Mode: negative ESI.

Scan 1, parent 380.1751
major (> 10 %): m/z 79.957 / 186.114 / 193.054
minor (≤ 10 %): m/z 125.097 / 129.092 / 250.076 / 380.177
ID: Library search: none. Tentative formulas, best first: C16H30NO7S- 0.90. Top candidate: [M-H]- of C16H31NO7S. Under C16H30NO7S-: main product ions: 193.054 C7H13O4S-, 186.114 C9H16NO3-. CE 27.5.

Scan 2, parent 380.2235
major (> 10 %): m/z 337.205 [C22H27NO2-•] / 380.223 [precursor]
minor (≤ 10 %): m/z 322.181 [C21H24NO2-] / 350.176 [C22H24NO3-] / 365.198 / 369.193
ID: Ion C24H30NO3-, likely [M-H]- of C24H31NO3; structure open. Estimated probability 0.72. CE 27.5.

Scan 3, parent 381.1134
major (> 10 %): m/z 337.124 [C24H17O2-] / 381.114 [precursor]
minor (≤ 10 %): m/z 117.035 / 293.135
ID: Ion formula probably C25H17O4-. Estimated probability 0.51. CE 27.5.

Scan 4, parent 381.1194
major (> 10 %): m/z 85.029 [C4H5O2-] / 160.016 / 175.040 [C10H7O3-] / 381.120 [precursor]
minor (≤ 10 %): m/z 59.014 [C2H3O2-] / 127.040 / 134.037 / 173.046
ID: [M-H]- of C18H22O9; a weak lead is Methyl 3-O-feruloylquinate, COC(=O)C1(O)CC(O)C(O)C(OC(=O)C=Cc2ccc(O)c(OC)c2)C1 or something close to it. Class: Organooxygen compounds. Estimated probability 0.52. CE 27.5.
Candidates for C18H22O9 [M-H]-, with the chance of each: Methyl 3-O-feruloylquinate, COC(=O)C1(O)CC(O)C(O)C(OC(=O)C=Cc2ccc(O)c(OC)c2)C1 (36%); COC(=O)C1(O)CC(O)C(OC(=O)C=Cc2ccc(O)c(OC)c2)C(O)C1 (4%); other (60%)

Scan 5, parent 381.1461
major (> 10 %): m/z 113.024 [C5H5O3-] / 323.140 [C19H19N2O3-]
minor (≤ 10 %): m/z 281.130 / 293.094 [C17H13N2O3-] / 294.102 / 295.145 [C18H19N2O2-] / 307.108 [C18H15N2O3-] / 308.117 / 381.145 [precursor]
ID: Ion C21H21N2O5-, likely [M-H]- of C21H22N2O5; structure open. Estimated probability 0.80. CE 27.5.

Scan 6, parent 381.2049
major (> 10 %): m/z 78.959 [O3P-] / 152.996 [C3H6O5P-] / 381.205 [precursor]
minor (≤ 10 %): m/z 96.970 / 102.056 / 134.037 / 177.128 / 199.135 / 227.202 [C14H27O2-]
ID: A weak lead: LPA 14:0, C17H35O7P, [M-H]-. Estimated probability 0.56. CE 27.5.

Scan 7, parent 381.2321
major (> 10 %): m/z 96.960 [HO4S-] / 381.232 [precursor]
minor (≤ 10 %): m/z 59.014 / 79.957 / 122.976 [C2H3O4S-] / 152.996
ID: [M-H]- of C18H38O6S; a weak lead is 2-(2-tetradecoxyethoxy)ethyl hydrogen sulfate, CCCCCCCCCCCCCCOCCOCCOS(=O)(=O)O or something close to it. Estimated probability 0.59. CE 27.5.
Candidates for C18H38O6S [M-H]-, with the chance of each: 2-(2-tetradecoxyethoxy)ethyl hydrogen sulfate, CCCCCCCCCCCCCCOCCOCCOS(=O)(=O)O (59%); other (41%)

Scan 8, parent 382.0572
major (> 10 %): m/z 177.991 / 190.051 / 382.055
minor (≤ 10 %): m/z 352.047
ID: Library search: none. Tentative formulas, best first: C19H12NO8- 0.84. Top candidate: [M-H]- of C19H13NO8. CE 27.5.

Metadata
Organism listed for the study: Coptis chinensis
Acquired on: Q Exactive
Project: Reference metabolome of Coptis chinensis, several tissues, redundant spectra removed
